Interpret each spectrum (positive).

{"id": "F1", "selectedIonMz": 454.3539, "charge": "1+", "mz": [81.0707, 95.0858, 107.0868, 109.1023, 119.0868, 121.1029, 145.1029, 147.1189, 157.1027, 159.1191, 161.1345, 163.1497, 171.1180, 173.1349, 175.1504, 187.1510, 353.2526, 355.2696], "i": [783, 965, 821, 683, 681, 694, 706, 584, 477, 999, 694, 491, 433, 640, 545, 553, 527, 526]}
The ion is C26H48NO5+. This scan alone may not settle the call. Eluted at 260 s.

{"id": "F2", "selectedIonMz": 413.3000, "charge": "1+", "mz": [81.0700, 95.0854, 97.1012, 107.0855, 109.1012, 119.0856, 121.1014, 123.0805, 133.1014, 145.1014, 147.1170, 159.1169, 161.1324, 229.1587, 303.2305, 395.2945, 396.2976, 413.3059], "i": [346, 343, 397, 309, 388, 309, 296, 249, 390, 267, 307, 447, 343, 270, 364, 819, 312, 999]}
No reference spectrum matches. Candidate ion formulas, none certain: C25H42NaO3+ 0.16. Fragments with one fitting formula: 161.1324 C12H17+, 159.1169 C12H15+, 147.1170 C11H15+, 145.1014 C11H13+, 133.1014 C10H13+, 121.1014 C9H13+, 119.0856 C9H11+, 109.1012 C8H13+, 107.0855 C8H11+, 97.1012 C7H13+, 95.0854 C7H11+, 81.0700 C6H9+. Eluted at 261 s.

{"id": "F3", "selectedIonMz": 362.3038, "charge": "1+", "mz": [57.0703, 58.0656, 91.0542, 92.0574, 126.0234, 149.0252, 270.2421, 271.2453, 362.3051], "i": [27, 178, 500, 40, 21, 21, 255, 58, 999], "label": ["C4H9+", "C3H8N+", "C7H7+", "", "", "", "C16H32NO2+ (loss of C7H8)", "", "C23H40NO2+ (precursor)"]}
[M]+ of C23H40NO2; probably C[N+](C)(CCCCCCCCCCCCCC(=O)O)Cc1ccccc1 or a near isomer. Class: Benzene and substituted derivatives. Eluted at 262 s.
Structure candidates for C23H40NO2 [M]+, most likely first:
C[N+](C)(CCCCCCCCCCCCCC(=O)O)Cc1ccccc1 (0.77)
not listed (0.23)

{"id": "F4", "selectedIonMz": 305.2095, "charge": "1+", "mz": [95.0855, 107.0855, 125.0963, 135.1170, 147.1169, 149.1326, 153.0910, 159.1169, 205.1224, 217.1222, 223.1169, 223.1362, 224.1395, 229.1948, 232.1220, 235.1326, 241.1272, 305.2102], "i": [262, 278, 622, 488, 559, 399, 267, 499, 238, 130, 129, 999, 179, 245, 224, 639, 137, 456], "label": ["C7H11+", "C8H11+", "C8H13O+", "C10H15+", "C11H15+", "C11H17+", "C9H13O2+", "C12H15+", "C13H17O2+", "C14H17O2+ (loss of C5H12O)", "", "", "", "C17H25+ (loss of C2H4O3)", "", "C14H19O3+ (loss of C5H10)", "", "C19H29O3+ (precursor)"]}
The ion is C19H29O3+. Eluted at 263 s.

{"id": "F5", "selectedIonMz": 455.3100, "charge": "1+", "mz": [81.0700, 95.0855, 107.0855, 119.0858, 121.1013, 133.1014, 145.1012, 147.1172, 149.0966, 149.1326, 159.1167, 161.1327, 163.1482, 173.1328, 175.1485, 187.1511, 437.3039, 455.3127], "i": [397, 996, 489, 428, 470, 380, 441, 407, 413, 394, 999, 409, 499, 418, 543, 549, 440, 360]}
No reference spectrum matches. Formula: undetermined. Fragments with one fitting formula: 173.1328 C13H17+, 163.1482 C12H19+, 161.1327 C12H17+, 159.1167 C12H15+, 149.1326 C11H17+, 149.0966 C10H13O+, 147.1172 C11H15+, 145.1012 C11H13+, 133.1014 C10H13+, 121.1013 C9H13+, 119.0858 C9H11+, 107.0855 C8H11+, 95.0855 C7H11+, 81.0700 C6H9+. Eluted at 264 s.

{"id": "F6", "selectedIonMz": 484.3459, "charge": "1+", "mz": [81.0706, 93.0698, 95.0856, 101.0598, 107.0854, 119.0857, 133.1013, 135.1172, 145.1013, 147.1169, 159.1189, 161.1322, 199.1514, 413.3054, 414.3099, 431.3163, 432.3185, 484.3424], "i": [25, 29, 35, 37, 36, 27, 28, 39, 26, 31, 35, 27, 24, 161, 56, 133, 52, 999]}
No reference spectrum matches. Formula: undetermined. Fragments with one fitting formula: 161.1322 C12H17+, 147.1169 C11H15+, 145.1013 C11H13+, 135.1172 C10H15+, 133.1013 C10H13+, 119.0857 C9H11+, 107.0854 C8H11+, 95.0856 C7H11+, 93.0698 C7H9+, 81.0706 C6H9+. Eluted at 264 s.

{"id": "F7", "selectedIonMz": 376.2148, "charge": "1+", "mz": [67.0545, 69.0707, 81.0699, 83.0856, 95.0855, 107.0866, 109.1012, 121.1012, 123.1169, 126.0220, 133.1028, 135.1169, 161.1326, 251.2002, 252.2036, 357.2759, 358.2821, 376.2160], "i": [105, 60, 227, 88, 180, 93, 177, 151, 114, 379, 59, 131, 62, 999, 248, 196, 84, 153], "label": ["C5H7+", "C5H9+", "C6H9+", "C6H11+", "C7H11+", "C8H11+", "C8H13+", "C9H13+", "C9H15+", "C2H8NO3S+", "", "C10H15+", "C12H17+", "C16H27O2+", "", "", "", "C18H34NO5S+ (precursor)"]}
A weak lead: FA 16:2;O amide of taurine, C18H33NO5S, [M+H]+. Eluted at 266 s.

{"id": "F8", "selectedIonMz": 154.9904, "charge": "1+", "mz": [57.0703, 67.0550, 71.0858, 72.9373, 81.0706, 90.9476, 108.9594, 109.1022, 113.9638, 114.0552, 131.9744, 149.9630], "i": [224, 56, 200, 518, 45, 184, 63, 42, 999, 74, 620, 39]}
Likely inorganic or metal-containing ion. Eluted at 266 s.

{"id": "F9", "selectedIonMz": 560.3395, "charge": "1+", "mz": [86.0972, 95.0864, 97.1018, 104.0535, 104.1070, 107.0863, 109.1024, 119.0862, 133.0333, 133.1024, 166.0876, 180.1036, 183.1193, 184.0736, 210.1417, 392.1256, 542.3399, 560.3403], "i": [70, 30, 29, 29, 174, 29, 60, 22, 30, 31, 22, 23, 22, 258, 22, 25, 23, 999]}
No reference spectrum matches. Formula: undetermined. Fragments with one fitting formula: 119.0862 C9H11+, 107.0863 C8H11+, 104.1070 C5H14NO+, 97.1018 C7H13+, 95.0864 C7H11+, 86.0972 C5H12N+. Often a marker: 104.1070 (choline); isomers are possible. Eluted at 266 s.

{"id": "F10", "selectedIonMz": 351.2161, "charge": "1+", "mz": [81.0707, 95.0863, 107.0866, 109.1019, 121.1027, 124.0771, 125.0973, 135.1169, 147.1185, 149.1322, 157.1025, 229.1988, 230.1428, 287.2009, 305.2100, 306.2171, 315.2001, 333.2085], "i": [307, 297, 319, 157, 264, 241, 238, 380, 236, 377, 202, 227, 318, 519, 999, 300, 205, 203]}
The ion is C20H31O5+. This scan alone may not settle the call. Eluted at 267 s.

{"id": "F11", "selectedIonMz": 395.2943, "charge": "1+", "mz": [81.0700, 95.0855, 97.1012, 107.0492, 107.0856, 109.1013, 143.0856, 145.1013, 157.1011, 159.1168, 183.1172, 197.1328, 211.1480, 229.1339, 272.1267, 289.1539, 290.1572, 395.2944], "i": [455, 126, 105, 164, 92, 120, 96, 194, 383, 134, 93, 109, 144, 170, 102, 581, 128, 999], "label": ["C6H9+", "C7H11+", "C7H13+", "C7H7O+", "C8H11+", "C8H13+", "C11H11+", "C11H13+", "C12H13+", "C12H15+", "C14H15+", "C15H17+", "C16H19+", "", "", "", "", "C27H39O2+ (precursor)"]}
The ion is C27H39O2+. Class: Steroids and steroid derivatives. Eluted at 267 s.
Structure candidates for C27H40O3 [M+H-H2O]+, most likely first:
Calcipotriol, C=C1C(=CC=C2CCCC3(C)C2CCC3C(C)C=CC(O)C2CC2)CC(O)CC1O (0.14)
not listed (0.86)

{"id": "F12", "selectedIonMz": 466.3518, "charge": "1+", "mz": [81.0700, 95.0854, 97.1014, 109.1023, 119.0869, 145.1014, 147.1170, 159.1167, 269.1890, 343.1712, 344.1784, 377.2849, 395.2946, 396.2972, 413.3051, 414.3085, 415.3131, 466.3517], "i": [47, 58, 44, 39, 36, 67, 44, 62, 59, 50, 39, 42, 315, 112, 999, 350, 57, 95], "label": ["C6H9+", "C7H11+", "C7H13+", "", "", "C11H13+", "C11H15+", "C12H15+", "", "", "", "C27H37O+ (loss of H11NO4)", "C27H39O2+ (loss of H9NO3)", "", "C27H41O3+ (loss of 2 H2O + NH3)", "", "", "C27H48NO5+ (precursor)"]}
Ion C27H48NO5+, likely [M+NH4]+ of C27H44O5; structure open. Class: Steroids and steroid derivatives. Eluted at 267 s.
Structure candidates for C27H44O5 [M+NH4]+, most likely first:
7beta,12alpha-Dihydroxy-3-oxo-5beta-cholestan-26-oic acid, CC(CCCC(C)C1CCC2C3C(O)CC4CC(=O)CCC4(C)C3CC(O)C12C)C(=O)O (0.13)
not listed (0.87)

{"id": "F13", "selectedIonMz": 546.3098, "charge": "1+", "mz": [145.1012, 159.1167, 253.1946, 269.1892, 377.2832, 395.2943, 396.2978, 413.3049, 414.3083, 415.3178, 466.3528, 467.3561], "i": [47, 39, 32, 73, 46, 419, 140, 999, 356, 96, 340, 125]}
Tentative composition C27H48NO8S+. This scan alone may not settle the call. Eluted at 268 s.

{"id": "F14", "selectedIonMz": 450.3589, "charge": "1+", "mz": [81.0699, 95.0854, 107.0856, 109.1012, 121.1026, 133.1014, 135.1170, 147.1169, 149.1324, 161.1324, 175.1507, 189.1638, 201.1640, 215.1794, 243.2105, 397.3096, 415.3206, 416.3243], "i": [152, 211, 114, 131, 139, 105, 175, 148, 109, 180, 163, 121, 139, 185, 104, 265, 999, 397], "label": ["C6H9+", "C7H11+", "C8H11+", "C8H13+", "", "C10H13+", "C10H15+", "C11H15+", "C11H17+", "C12H17+", "", "C14H21+", "C15H21+", "C16H23+", "C18H27+", "C27H41O2+ (loss of 2 H2O + NH3)", "C27H43O3+ (loss of H2O + NH3)", ""]}
Ion C27H48NO4+, likely [M+NH4]+ of C27H44O4; structure open. Class: Steroids and steroid derivatives. Eluted at 268 s.

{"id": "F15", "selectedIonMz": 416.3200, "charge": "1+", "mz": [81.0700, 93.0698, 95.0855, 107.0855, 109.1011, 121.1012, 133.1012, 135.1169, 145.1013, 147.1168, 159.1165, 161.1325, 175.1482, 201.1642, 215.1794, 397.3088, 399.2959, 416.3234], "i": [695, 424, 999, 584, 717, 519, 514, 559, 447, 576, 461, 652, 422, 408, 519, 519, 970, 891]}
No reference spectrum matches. Formula: undetermined. Fragments with one fitting formula: 161.1325 C12H17+, 159.1165 C12H15+, 147.1168 C11H15+, 145.1013 C11H13+, 135.1169 C10H15+, 133.1012 C10H13+, 121.1012 C9H13+, 109.1011 C8H13+, 107.0855 C8H11+, 95.0855 C7H11+, 93.0698 C7H9+, 81.0700 C6H9+. Eluted at 268 s.

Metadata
Source: Mus musculus
Mass spectrometer: Q Exactive
Sample: medium: high-fat diet; genotype: Ldlr knockout; method: RPLC positive mode Q Exactive; treatment: air (control); time: age 14 weeks; health: healthy; material: feces
Project: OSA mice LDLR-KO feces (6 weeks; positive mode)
